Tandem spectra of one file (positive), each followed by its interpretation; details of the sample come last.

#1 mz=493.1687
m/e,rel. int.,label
61.002,3,
83.050,3,
126.843,3,
197.875,3,
205.048,100,C9H10NaO4+
266.077,13,C11H15NaO6+•
431.828,3,
493.168,71,precursor
Assignment: Likely formula C22H30O11 ([M+Na]+, ion C22H30NaO11+). A better scan would help confirm this. Estimated probability 0.89. RT = 2.3 min.
Chance of each structure for C22H30O11 [M+Na]+: COc1cc(C(O)C(CO)Oc2c(OC)cc(C(O)C(O)CO)cc2OC)cc(OC)c1O (in silico) (15%) | not listed (85%)

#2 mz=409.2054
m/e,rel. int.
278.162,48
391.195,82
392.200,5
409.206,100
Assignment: Neutral losses: H2O to 391.195. Formula candidates: C17H30N4NaO6+ (88% of fragment height). RT = 2.3 min

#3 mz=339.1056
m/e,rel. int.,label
55.055,1,
72.081,1,
83.049,1,C5H7O+
85.029,1,C4H5O2+
87.044,4,C4H7O2+
89.938,1,
101.060,6,C5H9O2+
176.045,2,
177.053,21,C8H10NaO3+
179.070,2,C10H11O3+
179.168,1,
185.043,7,C6H10NaO5+
321.131,2,
339.106,100,precursor
Assignment: Likely formula C14H20O8 ([M+Na]+, ion C14H20NaO8+). Another ion of the same compound would help confirm this. Estimated probability 0.79. RT = 2.3 min

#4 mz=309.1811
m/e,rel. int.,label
55.055,4,C4H7+
55.057,1,
65.039,1,
67.055,3,C5H7+
67.982,1,
81.034,1,
81.070,1,
83.050,4,C5H7O+
84.081,3,C5H10N+
87.044,1,C4H7O2+
101.060,7,C5H9O2+
109.076,1,C6H9N2+
137.060,1,
147.092,3,C9H11N2+
155.034,7,C7H7O4+
159.043,1,
179.069,1,
181.049,2,C9H9O4+
188.200,1,
209.129,28,C11H17N2O2+
210.131,1,
220.035,1,
267.252,1,
280.122,1,
291.121,3,
309.181,100,precursor
Assignment: Tentative composition C16H25N2O4+. Estimated probability 0.58. RT = 2.4 min

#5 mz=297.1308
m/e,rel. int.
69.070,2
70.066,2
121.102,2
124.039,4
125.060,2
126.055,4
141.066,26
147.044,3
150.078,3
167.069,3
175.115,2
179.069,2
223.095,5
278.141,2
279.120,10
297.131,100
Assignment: Ion formula C13H22NaO6+; adduct and structure open. A better scan would help confirm this. RT = 2.4 min

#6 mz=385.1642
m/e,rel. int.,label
70.066,3,
87.044,4,
89.060,2,
102.055,3,
107.049,9,C7H7O+
123.044,3,
167.071,100,C9H11O3+
168.074,3,
171.081,4,C12H11O+
179.071,7,C10H11O3+
181.086,8,C10H13O3+
187.076,4,
199.076,7,C13H11O2+
231.102,19,C14H15O3+
254.151,20,
367.212,6,
Assignment: Likely formula C22H24O6 ([M+H]+, ion C22H25O6+). Estimated probability 0.74. RT = 2.4 min

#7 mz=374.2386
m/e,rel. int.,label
50.937,4,
72.081,5,
84.081,5,
86.097,7,
87.044,100,C4H7O2+
89.060,5,C4H9O2+
113.060,6,C6H9O2+
120.081,8,
123.044,9,C7H7O2+
131.071,20,C6H11O3+
137.060,7,C8H9O2+
151.039,7,C8H7O3+
167.070,6,C9H11O3+
176.190,5,
190.818,5,
205.049,6,
317.122,11,
Assignment: Likely formula C15H32O9 ([M+NH4]+, ion C15H36NO9+). A better scan would help confirm this. Estimated probability 0.87. RT = 2.4 min.
Chance of each structure for C15H32O9 [M+NH4]+: OCCOCCOCCOCCOCCOCCOCC(O)CO (13%) | not listed (87%)

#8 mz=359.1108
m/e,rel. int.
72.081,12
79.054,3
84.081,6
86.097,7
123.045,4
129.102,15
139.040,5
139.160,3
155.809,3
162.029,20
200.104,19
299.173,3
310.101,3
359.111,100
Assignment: Small ions: 139.040 C7H7O3+, 86.097 C5H12N+, 84.081 C5H10N+, 79.054 C6H7+, 72.081 C4H10N+. Often a marker: 86.097 (leucine or isoleucine immonium), 84.081 (lysine or pipecolate immonium); isomers are possible. RT = 2.4 min

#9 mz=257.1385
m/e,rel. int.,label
57.034,9,C3H5O+
58.066,5,
61.978,4,
69.034,5,C4H5O+
84.081,5,
86.097,7,
101.060,8,C5H9O2+
105.070,15,C8H9+
123.045,5,C7H7O2+
133.065,79,C9H9O+
137.060,100,C8H9O2+
156.082,4,
163.076,5,C10H11O2+ (C3H10O3 lost)
165.092,37,C10H13O2+ (C3H8O3 lost)
183.065,6,C9H11O4+ (C4H10O lost)
183.102,6,C10H15O3+ (C3H6O2 lost)
193.087,4,C11H13O3+ (C2H8O2 lost)
212.012,5,
221.118,6,C13H17O3+ (2 H2O lost)
229.098,47,
231.080,4,
234.990,8,
239.050,8,
240.008,6,
243.921,4,
257.137,15,precursor
Assignment: Tentatively 2-[4-(3-Hydroxypropyl)-2-methoxyphenoxy]-1,3-propanediol, COc1cc(CCCO)ccc1OC(CO)CO (C13H20O5, [M+H]+). Estimated probability 0.61. RT = 2.4 min.
Chance of each structure for C13H20O5 [M+H]+: 2-[4-(3-Hydroxypropyl)-2-methoxyphenoxy]-1,3-propanediol, COc1cc(CCCO)ccc1OC(CO)CO (61%) | not listed (39%)

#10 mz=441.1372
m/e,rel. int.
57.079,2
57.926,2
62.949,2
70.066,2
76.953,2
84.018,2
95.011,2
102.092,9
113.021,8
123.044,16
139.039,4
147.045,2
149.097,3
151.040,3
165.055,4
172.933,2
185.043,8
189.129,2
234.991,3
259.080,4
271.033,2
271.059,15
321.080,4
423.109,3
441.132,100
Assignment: Small ions: 149.097 C10H13O+, 139.039 C7H7O3+, 123.044 C7H7O2+, 102.092 C5H12NO+, 70.066 C4H8N+. RT = 2.4 min

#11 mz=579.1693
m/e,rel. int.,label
123.044,15,C7H7O2+
127.039,10,C6H7O3+
139.039,4,C7H7O3+
140.068,3,
163.039,4,C9H7O3+
167.071,12,C9H11O3+
181.051,3,
191.148,2,
200.809,2,
205.048,60,C9H10NaO4+
267.084,29,C11H16NaO6+
275.058,3,
287.057,5,C15H11O6+
335.073,6,C14H16NaO8+
387.144,3,
475.798,3,
537.459,3,
579.169,100,precursor
Assignment: Likely formula C25H32O14 ([M+Na]+, ion C25H32NaO14+). Estimated probability 0.83. RT = 2.4 min.
Chance of each structure for C25H32O14 [M+Na]+: COc1cc(C(=O)OCC2OC(Oc3c(OC)cc(C(O)C(O)CO)cc3OC)C(O)C(O)C2O)ccc1O (in silico) (13%) | not listed (87%)

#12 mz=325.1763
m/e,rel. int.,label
55.055,11,C4H7+
69.034,5,C4H5O+
81.033,13,C5H5O+
83.049,6,C5H7O+
84.081,58,C5H10N+
85.028,16,C4H5O2+
97.028,24,C5H5O2+
99.044,5,C5H7O2+
101.060,27,C5H9O2+
105.034,31,C7H5O+
112.076,80,C6H10NO+
127.039,12,C6H7O3+
130.087,100,C6H12NO2+
140.071,55,C7H10NO2+
163.086,5,C9H11N2O+
164.071,22,C9H10NO2+
179.069,6,
181.084,6,
181.098,31,
191.083,31,C10H11N2O2+
201.090,4,
207.114,29,C11H15N2O2+
209.081,4,C11H13O4+
211.096,4,C11H15O4+
225.124,45,C11H17N2O3+
307.117,10,
307.153,64,
308.154,6,
Assignment: Tentative composition C16H25N2O5+. Estimated probability 0.56. RT = 2.4 min

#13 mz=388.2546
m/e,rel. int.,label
87.044,4,
89.060,100,C4H9O2+ (piece *CCOCCO)
90.063,2,
107.071,2,
133.086,56,C6H13O3+ (piece *CCOCCOCCO)
134.089,2,
177.112,15,C8H17O4+ (piece *CCOCCOCCOCCO)
371.228,10,C16H35O9+ (NH3 lost)
Assignment: [M+NH4]+ of C16H34O9, probably Octaethylene glycol, OCCOCCOCCOCCOCCOCCOCCOCCO. Estimated probability 0.80. RT = 2.4 min.
Chance of each structure for C16H34O9 [M+NH4]+: Octaethylene glycol, OCCOCCOCCOCCOCCOCCOCCOCCO (80%) | not listed (20%)

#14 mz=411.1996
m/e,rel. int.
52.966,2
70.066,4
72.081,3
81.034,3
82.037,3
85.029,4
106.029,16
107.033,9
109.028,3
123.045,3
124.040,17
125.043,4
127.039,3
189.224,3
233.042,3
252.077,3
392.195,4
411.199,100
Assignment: Small ions: 124.040 C6H6NO2+, 123.045 C7H7O2+, 85.029 C4H5O2+, 81.034 C5H5O+, 72.081 C4H10N+, 70.066 C4H8N+. Often a marker: 70.066 (proline immonium); isomers are possible. RT = 2.4 min

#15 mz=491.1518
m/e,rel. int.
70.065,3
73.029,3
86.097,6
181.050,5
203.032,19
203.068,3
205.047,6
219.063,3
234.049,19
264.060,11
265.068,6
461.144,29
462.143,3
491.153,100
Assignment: Small ions: 86.097 C5H12N+, 73.029 C3H5O2+, 70.065 C4H8N+. Often a marker: 86.097 (leucine or isoleucine immonium); isomers are possible. RT = 2.4 min

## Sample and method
Sample origin: Homo sapiens
Mass spectrometer: Q Exactive
Material: feces
Swab type: S2
Extract: 90% ethanol
Method: C18 RP-UHPLC Q Exactive positive
Data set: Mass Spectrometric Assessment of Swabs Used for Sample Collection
Keywords: Swab, metabolomics, GNPS, feces
MassIVE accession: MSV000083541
